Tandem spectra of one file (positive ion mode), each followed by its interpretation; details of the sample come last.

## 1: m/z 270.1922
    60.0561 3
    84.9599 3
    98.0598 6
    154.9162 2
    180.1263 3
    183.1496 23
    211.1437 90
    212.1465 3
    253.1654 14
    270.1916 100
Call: [M+H]+ of C12H23N5O2; a weak lead is cyclo(L-Leu-Arg), CC(C)CC1NC(=O)C(CCCNC(=N)N)NC1=O or something close to it. Class: Carboxylic acids and derivatives. (p = 0.51). Retention 90 s.
Ranked candidates for C12H23N5O2 [M+H]+: 0.36 cyclo(L-Leu-Arg), CC(C)CC1NC(=O)C(CCCNC(=N)N)NC1=O | 0.08 CCC(C)C1NC(=O)C(CCCNC(=N)N)NC1=O (in silico) | 0.56 something else
Assigned peaks: m/z 270.1916 C12H24N5O2+ (precursor) | m/z 253.1654 C12H21N4O2+ (loss of NH3) | m/z 211.1437 C11H19N2O2+ (loss of CH5N3) | m/z 183.1496 C10H19N2O+ (loss of C2H5N3O) | m/z 98.0598 C5H8NO+ (loss of C7H16N4O)

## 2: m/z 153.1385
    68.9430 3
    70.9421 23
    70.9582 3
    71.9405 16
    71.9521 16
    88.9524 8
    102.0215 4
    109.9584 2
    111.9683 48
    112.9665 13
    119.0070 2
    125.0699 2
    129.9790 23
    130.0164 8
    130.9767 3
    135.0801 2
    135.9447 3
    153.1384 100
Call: Tentative composition C9H17N2+. This ion alone may not settle the call. Much of the strong signal is not assigned to this ion. Retention 97 s.

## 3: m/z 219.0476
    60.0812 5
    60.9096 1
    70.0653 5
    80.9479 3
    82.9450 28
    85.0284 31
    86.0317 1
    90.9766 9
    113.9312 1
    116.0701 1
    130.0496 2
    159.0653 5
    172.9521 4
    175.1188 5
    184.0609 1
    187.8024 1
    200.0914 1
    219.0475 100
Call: Unassigned. Retention 22 s.

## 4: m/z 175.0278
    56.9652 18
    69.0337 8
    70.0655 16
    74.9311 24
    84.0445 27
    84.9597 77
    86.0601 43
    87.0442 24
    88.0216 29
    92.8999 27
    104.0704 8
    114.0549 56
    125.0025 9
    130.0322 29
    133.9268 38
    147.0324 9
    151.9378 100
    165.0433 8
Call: Small ions: 114.0549 C5H8NO2+, 87.0442 C4H7O2+, 86.0601 C4H8NO+, 84.0445 C4H6NO+, 70.0655 C4H8N+, 69.0337 C4H5O+. Often a marker: 84.0445 (glutamate or glutamine fragment), 70.0655 (proline immonium); isomers are possible. Retention 30 s.

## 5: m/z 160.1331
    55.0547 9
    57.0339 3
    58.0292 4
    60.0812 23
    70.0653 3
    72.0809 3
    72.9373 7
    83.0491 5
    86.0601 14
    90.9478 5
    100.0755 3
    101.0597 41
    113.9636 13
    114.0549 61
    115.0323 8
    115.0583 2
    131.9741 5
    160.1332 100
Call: Composition C8H18NO2+; not identified further. Retention 26 s.

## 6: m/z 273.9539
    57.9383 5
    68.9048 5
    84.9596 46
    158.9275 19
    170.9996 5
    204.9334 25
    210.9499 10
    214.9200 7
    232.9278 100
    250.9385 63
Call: Likely inorganic or metal-containing ion. (p = 0.80). Retention 121 s.

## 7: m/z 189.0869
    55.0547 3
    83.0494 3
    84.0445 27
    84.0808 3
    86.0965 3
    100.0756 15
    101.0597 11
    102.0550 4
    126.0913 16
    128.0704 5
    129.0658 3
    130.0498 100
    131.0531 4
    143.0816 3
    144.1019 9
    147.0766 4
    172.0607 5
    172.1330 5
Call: Likely Aceglutamide, CC(=O)NC(CCC(N)=O)C(=O)O (C7H12N2O4, [M+H]+). (p = 0.75). Retention 27 s.
Ranked candidates for C7H12N2O4 [M+H]+: 0.75 Aceglutamide, CC(=O)NC(CCC(N)=O)C(=O)O | 0.25 something else
Assigned peaks: m/z 172.0607 C7H10NO4+ (loss of NH3) | m/z 130.0498 C5H8NO3+ (loss of C2H5NO) | m/z 128.0704 C6H10NO2+ (loss of CH3NO2) | m/z 101.0597 C5H9O2+ (loss of C2H4N2O2) | m/z 100.0756 C5H10NO+ (loss of C2H3NO3) | m/z 84.0445 C4H6NO+ (loss of C3H7NO3)

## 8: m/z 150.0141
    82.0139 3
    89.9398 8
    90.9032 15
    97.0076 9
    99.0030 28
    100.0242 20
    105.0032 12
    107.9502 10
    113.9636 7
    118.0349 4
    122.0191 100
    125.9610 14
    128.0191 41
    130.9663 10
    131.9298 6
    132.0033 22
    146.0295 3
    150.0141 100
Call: Mass differences fit H2O to 132.0033, CO to 122.0191. Retention 100 s.

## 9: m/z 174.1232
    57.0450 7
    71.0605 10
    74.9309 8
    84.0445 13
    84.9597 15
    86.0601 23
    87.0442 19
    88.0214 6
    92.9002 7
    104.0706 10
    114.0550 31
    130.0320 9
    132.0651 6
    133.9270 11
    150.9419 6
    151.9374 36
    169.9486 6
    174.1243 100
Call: Small ions: 114.0550 C5H8NO2+, 104.0706 C4H10NO2+, 87.0442 C4H7O2+, 86.0601 C4H8NO+, 84.0445 C4H6NO+, 71.0605 C3H7N2+, 57.0450 C2H5N2+. Often a marker: 84.0445 (glutamate or glutamine fragment); isomers are possible. Retention 31 s.

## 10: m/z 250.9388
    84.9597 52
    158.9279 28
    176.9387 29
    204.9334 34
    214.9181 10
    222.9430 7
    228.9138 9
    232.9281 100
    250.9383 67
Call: Likely inorganic or metal-containing ion. (p = 0.80). Retention 148 s.

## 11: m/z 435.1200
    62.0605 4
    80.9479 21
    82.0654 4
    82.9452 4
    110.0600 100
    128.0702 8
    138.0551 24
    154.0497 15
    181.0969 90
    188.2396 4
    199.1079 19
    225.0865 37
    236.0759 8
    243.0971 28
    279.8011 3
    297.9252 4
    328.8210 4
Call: Small ions: 154.0497 C7H8NO3+, 138.0551 C7H8NO2+, 110.0600 C6H8NO+. Retention 44 s.

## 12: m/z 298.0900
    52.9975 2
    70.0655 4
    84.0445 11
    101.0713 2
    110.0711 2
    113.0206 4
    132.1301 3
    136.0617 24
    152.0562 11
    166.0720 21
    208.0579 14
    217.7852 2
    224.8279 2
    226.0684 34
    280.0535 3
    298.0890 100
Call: C11H17NNaO7+; most likely C11H17NO7 as [M+Na]+. No structure assigned. (p = 0.81). Retention 50 s.
Ranked candidates for C11H17NO7 [M+Na]+: 0.25 CC(O)=NC1C2OCC(O2)C(O)C1OC(C)C(=O)O | 0.10 CC(=O)NC1C2COC(O2)C(O)C1OC(C)C(=O)O | 0.05 C=CC(=O)OC(C(C=O)NC(C)=O)C(O)C(O)CO | 0.60 something else
Assigned peaks: m/z 298.0890 C11H17NNaO7+ (precursor) | m/z 226.0684 C8H13NNaO5+ (loss of C3H4O2) | m/z 208.0579 C8H11NNaO4+ (loss of C3H6O3) | m/z 152.0562 C4H10NO5+ (loss of C7H7NaO2) | m/z 113.0206 C3H6NaO3+ (loss of C8H11NO4) | m/z 84.0445 C4H6NO+ | m/z 70.0655 C4H8N+

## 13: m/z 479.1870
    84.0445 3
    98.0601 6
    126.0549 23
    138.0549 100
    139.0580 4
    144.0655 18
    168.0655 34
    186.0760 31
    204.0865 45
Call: [M+H-H2O]+ of C19H32N2O13; probably (NAG)(NAM)-None, CC(=O)NC1C(OC2C(CO)OC(O)C(NC(C)=O)C2OC(C)C(=O)O)OC(CO)C(O)C1O or a near isomer. (p = 0.82). Retention 52 s.
Ranked candidates: 0.48 (NAG)(NAM)-None, CC(=O)NC1C(OC2C(CO)OC(O)C(NC(C)=O)C2OC(C)C(=O)O)OC(CO)C(O)C1O as [M+H-H2O]+ | 0.07 (NAG)(anNAM)-None, CC(=O)NC1C(OC2C3COC(O3)C(NC(C)=O)C2OC(C)C(=O)O)OC(CO)C(O)C1O as [M+H]+ | 0.07 beta-MurNAc-(1->4)-GlcpNAc, CC(=O)NC1C(O)OC(CO)C(OC2OC(CO)C(O)C(OC(C)C(=O)O)C2NC(C)=O)C1O as [M+H-H2O]+ | 0.03 CC(=O)NC1C(OC(=O)C(C)OC2C(O)C(CO)OC(O)C2NC(C)=O)OC(CO)C(O)C1O as [M+H-H2O]+ | 0.35 something else
Assigned peaks: m/z 204.0865 C8H14NO5+ | m/z 186.0760 C8H12NO4+ | m/z 168.0655 C8H10NO3+ | m/z 144.0655 C6H10NO3+ | m/z 138.0549 C7H8NO2+ | m/z 126.0549 C6H8NO2+ | m/z 98.0601 C5H8NO+

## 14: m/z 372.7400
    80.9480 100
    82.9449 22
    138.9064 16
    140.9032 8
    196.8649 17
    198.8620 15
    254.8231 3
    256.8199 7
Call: Likely inorganic or metal-containing ion. (p = 0.80). Retention 32 s.

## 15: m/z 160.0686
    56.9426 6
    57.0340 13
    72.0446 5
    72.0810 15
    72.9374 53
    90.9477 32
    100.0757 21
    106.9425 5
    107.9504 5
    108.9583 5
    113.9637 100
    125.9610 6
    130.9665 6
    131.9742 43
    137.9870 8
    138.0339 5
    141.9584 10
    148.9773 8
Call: Likely inorganic or metal-containing ion. (p = 0.80). Retention 61 s.

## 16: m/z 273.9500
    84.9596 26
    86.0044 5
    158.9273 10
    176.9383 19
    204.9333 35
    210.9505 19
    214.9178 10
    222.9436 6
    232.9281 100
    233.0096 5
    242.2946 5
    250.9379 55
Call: Likely inorganic or metal-containing ion. (p = 0.80). Retention 90 s.

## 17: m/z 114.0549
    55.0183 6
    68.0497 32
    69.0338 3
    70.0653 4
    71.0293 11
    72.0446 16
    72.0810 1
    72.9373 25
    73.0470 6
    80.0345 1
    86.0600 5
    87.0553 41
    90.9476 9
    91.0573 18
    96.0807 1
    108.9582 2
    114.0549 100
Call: C5H8NO2+; most likely C5H7NO2 as [M+H]+. No structure assigned. Retention 28 s.

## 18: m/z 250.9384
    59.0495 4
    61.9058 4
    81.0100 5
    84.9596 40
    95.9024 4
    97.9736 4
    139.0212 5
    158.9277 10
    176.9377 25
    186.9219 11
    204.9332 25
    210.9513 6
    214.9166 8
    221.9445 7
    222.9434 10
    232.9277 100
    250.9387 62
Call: Likely inorganic or metal-containing ion. (p = 0.80). Retention 117 s.

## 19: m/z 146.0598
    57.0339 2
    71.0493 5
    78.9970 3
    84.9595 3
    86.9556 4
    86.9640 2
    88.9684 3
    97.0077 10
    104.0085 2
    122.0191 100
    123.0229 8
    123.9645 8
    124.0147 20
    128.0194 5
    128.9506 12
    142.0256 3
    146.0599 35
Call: Tentative composition C9H8NO+. Possibly formed in the source. Much of the strong signal is not assigned to this ion. Retention 145 s.

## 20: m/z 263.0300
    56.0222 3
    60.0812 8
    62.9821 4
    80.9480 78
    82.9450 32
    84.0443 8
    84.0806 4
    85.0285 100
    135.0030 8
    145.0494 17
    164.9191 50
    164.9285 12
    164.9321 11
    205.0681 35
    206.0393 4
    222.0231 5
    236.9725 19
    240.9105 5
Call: Small ions: 85.0285 C4H5O2+, 60.0812 C3H10N+. Often a marker: 85.0285 (the acylcarnitine marker); isomers are possible. Retention 34 s.

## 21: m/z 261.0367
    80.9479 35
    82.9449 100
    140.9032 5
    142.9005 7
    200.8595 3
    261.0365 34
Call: Tentative composition C6H14O9P+. Much of the strong signal is not assigned to this ion. Retention 18 s.

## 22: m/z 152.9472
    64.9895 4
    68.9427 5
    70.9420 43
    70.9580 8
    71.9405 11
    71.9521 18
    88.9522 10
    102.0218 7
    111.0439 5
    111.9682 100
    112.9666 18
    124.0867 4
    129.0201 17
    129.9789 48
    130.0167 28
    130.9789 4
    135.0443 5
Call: Likely inorganic or metal-containing ion. (p = 0.80). Retention 75 s.

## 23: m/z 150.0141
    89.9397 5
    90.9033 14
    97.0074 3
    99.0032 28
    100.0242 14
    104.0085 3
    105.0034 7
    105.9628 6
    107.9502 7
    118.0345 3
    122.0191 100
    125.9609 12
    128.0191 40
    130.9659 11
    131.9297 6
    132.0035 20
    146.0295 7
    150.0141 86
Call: Mass differences fit H2O to 132.0035, CO to 122.0191. Retention 69 s.

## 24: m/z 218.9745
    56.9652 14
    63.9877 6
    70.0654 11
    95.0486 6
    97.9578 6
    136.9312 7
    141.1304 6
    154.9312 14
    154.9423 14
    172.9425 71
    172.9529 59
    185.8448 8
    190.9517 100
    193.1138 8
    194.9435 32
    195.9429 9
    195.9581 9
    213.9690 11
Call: Likely inorganic or metal-containing ion. (p = 0.80). Retention 86 s.

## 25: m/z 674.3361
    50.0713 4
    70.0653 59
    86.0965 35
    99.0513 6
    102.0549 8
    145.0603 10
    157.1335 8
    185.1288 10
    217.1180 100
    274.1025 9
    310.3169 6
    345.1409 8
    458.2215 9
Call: Small ions: 157.1335 C8H17N2O+, 145.0603 C5H9N2O3+, 102.0549 C4H8NO2+, 86.0965 C5H12N+, 70.0653 C4H8N+. Often a marker: 86.0965 (leucine or isoleucine immonium), 70.0653 (proline immonium); isomers are possible. Retention 104 s.

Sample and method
Source given for the study: food fermentation metagenome
Instrument: Q Exactive
Preparation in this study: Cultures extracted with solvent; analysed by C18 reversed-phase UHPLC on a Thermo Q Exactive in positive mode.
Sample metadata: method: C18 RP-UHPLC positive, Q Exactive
Data set: cheese cultures - Jan 2018
